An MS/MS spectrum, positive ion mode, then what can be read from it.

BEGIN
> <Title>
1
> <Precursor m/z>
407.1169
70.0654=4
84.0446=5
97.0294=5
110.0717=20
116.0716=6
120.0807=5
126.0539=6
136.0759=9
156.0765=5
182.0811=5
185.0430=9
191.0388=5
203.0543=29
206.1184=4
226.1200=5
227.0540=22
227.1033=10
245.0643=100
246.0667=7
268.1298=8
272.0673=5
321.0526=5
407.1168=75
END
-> Losses from the precursor: C6H10O5 to 245.0643, C6H12O6 to 227.0540. Ion formula probably C14H24NaO12+. Confidence 0.52. Retention time: 0.4 min.
Ranked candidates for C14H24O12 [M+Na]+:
  CC(=O)OC1C(CO)OC(OC2(CO)OC(CO)C(O)C2O)C(O)C1O: 23%
  something else: 77%

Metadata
Organism or sample type: Homo sapiens
MS platform: maXis
Sample: method: Vials; material: saliva; time: time point 8; extract: methanol
Study: SEED - Saliva Metabolomics
Keywords: SEED, Saliva
